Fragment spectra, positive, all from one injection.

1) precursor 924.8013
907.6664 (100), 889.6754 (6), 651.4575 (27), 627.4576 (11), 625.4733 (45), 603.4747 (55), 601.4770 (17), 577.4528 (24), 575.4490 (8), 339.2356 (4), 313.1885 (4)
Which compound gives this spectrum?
The ion is C59H106NO6+. This scan alone may not settle the call. Some main peaks are unassigned, so the spectrum may be mixed. RT = 27.3 min

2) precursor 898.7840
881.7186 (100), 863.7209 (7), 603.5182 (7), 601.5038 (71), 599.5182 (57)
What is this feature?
The ion is C57H104NO6+. This scan alone may not settle the call. Some main peaks are unassigned, so the spectrum may be mixed. RT = 27.1 min

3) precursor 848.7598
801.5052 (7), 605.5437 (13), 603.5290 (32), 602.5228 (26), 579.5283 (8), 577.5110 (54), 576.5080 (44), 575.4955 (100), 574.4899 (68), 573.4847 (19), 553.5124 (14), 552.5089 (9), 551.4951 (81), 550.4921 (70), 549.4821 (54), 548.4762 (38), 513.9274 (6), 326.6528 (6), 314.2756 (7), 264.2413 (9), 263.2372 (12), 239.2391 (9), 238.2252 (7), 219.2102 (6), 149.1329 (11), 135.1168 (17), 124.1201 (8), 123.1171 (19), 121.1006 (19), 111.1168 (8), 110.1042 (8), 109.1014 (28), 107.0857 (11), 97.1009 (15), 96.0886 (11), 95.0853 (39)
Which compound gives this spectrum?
The ion is C53H100NO6+. What was isolated is the M+2 isotope of that ion. RT = 27.2 min

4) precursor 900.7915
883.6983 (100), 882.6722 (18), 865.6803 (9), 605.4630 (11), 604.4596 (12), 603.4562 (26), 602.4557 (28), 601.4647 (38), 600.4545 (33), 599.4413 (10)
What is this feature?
Tentative composition C57H104NO6+. What was isolated is the M+2 isotope of that ion. RT = 27.2 min

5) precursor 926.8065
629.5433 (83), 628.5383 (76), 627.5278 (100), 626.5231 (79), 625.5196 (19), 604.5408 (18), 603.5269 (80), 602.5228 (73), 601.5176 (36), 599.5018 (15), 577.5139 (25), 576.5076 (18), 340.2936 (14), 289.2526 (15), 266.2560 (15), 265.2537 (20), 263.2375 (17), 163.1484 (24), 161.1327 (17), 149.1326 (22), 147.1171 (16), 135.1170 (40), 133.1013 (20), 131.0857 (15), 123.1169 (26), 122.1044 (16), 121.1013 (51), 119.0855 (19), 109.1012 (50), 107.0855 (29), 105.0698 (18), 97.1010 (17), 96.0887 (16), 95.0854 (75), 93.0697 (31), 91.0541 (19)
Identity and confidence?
Tentative composition C59H106NO6+. What was isolated is the M+2 isotope of that ion. RT = 27.3 min

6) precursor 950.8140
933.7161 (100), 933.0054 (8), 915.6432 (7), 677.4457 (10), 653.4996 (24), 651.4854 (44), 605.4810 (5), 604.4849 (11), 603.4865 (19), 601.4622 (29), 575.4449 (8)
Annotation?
The ion is C61H108NO6+. This scan alone may not settle the call. Some main peaks are unassigned, so the spectrum may be mixed. RT = 27.3 min

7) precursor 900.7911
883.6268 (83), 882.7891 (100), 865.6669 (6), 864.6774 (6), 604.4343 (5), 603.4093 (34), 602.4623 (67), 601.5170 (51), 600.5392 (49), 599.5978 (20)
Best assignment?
Tentative composition C57H104NO6+. What was isolated is the M+2 isotope of that ion. RT = 27.1 min

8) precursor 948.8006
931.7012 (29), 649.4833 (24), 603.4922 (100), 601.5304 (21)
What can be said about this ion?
The ion is C61H106NO6+. This scan alone may not settle the call. RT = 27.2 min

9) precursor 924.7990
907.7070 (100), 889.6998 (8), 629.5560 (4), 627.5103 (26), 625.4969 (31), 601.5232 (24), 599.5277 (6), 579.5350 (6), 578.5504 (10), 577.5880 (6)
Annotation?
The ion is C59H106NO6+. Some main peaks are unassigned, so the spectrum may be mixed. RT = 27.2 min

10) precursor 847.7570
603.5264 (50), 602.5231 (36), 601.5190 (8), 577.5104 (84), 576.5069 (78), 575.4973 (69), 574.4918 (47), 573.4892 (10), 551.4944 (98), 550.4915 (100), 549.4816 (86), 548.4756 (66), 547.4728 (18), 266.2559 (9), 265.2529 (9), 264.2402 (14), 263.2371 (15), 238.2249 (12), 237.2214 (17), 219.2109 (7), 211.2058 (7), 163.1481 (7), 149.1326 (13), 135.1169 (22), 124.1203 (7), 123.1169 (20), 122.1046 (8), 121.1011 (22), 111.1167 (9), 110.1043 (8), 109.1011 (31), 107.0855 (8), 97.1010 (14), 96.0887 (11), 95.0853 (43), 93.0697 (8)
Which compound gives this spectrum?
The ion is C53H100NO6+. What was isolated is the M+1 isotope of that ion. RT = 27.0 min

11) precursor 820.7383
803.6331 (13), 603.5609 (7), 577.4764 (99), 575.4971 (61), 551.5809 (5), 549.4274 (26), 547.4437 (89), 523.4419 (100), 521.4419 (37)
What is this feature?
The ion is C51H98NO6+. This scan alone may not settle the call. Some main peaks are unassigned, so the spectrum may be mixed. RT = 27.1 min

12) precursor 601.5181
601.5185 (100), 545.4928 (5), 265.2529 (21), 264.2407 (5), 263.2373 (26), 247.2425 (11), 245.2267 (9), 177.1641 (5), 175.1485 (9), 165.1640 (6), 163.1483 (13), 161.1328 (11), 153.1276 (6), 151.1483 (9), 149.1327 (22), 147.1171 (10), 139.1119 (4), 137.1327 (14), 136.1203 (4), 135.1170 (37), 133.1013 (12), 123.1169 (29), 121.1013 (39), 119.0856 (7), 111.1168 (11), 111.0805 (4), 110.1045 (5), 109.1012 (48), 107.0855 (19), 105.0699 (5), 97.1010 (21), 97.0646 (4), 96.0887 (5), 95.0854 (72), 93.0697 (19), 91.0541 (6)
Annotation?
Tentative composition C39H69O4+. RT = 27.1 min.
Annotated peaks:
- 601.5185 C39H69O4+ (precursor)
- 545.4928 C36H65O3+ (loss of C3H4O)
- 265.2529 C18H33O+
- 263.2373 C18H31O+
- 247.2425 C18H31+
- 245.2267 C18H29+
- 177.1641 C13H21+
- 175.1485 C13H19+
- 165.1640 C12H21+
- 163.1483 C12H19+
- 161.1328 C12H17+
- 153.1276 C10H17O+
- 151.1483 C11H19+
- 149.1327 C11H17+
- 147.1171 C11H15+
- 139.1119 C9H15O+
- 137.1327 C10H17+
- 135.1170 C10H15+
- 133.1013 C10H13+
- 123.1169 C9H15+
- 121.1013 C9H13+
- 119.0856 C9H11+
- 111.1168 C8H15+
- 111.0805 C7H11O+
- 109.1012 C8H13+
- 107.0855 C8H11+
- 105.0699 C8H9+
- 97.1010 C7H13+
- 97.0646 C6H9O+
- 95.0854 C7H11+
- 93.0697 C7H9+
- 91.0541 C7H7+

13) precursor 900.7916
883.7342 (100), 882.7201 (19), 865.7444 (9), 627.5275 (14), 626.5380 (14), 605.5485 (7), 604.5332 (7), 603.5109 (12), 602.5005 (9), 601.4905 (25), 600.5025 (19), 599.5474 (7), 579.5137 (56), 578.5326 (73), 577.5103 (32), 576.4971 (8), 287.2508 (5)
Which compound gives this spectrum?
The ion is C57H104NO6+. What was isolated is the M+2 isotope of that ion. RT = 27.4 min

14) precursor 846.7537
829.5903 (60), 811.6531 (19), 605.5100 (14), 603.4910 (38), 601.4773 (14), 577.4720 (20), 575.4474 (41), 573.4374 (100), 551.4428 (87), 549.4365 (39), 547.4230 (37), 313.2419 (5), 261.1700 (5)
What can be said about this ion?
The ion is C53H100NO6+. This scan alone may not settle the call. Some main peaks are unassigned, so the spectrum may be mixed. RT = 27.3 min

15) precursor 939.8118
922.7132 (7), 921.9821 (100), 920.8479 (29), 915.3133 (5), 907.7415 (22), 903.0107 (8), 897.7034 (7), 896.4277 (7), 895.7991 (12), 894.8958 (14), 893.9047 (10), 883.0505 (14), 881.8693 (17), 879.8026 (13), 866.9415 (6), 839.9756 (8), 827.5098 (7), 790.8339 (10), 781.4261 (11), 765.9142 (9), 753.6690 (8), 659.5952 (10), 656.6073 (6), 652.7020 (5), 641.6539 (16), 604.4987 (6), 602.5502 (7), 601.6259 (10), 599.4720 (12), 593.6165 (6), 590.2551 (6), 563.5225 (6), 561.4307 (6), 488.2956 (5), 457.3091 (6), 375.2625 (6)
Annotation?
Tentative composition C59H107N2O6+. This ion alone may not settle the call. RT = 27.2 min

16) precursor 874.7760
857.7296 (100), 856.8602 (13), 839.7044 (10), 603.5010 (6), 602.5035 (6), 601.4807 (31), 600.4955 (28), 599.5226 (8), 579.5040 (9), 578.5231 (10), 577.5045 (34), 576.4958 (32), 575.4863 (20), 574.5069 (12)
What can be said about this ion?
The ion is C55H102NO6+. What was isolated is the M+2 isotope of that ion. RT = 27.2 min

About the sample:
Species: Homo sapiens
Instrument: LTQ Velos ETD
Method: LC-MS/MS lipidomics positive mode
Material: blood plasma
Clinical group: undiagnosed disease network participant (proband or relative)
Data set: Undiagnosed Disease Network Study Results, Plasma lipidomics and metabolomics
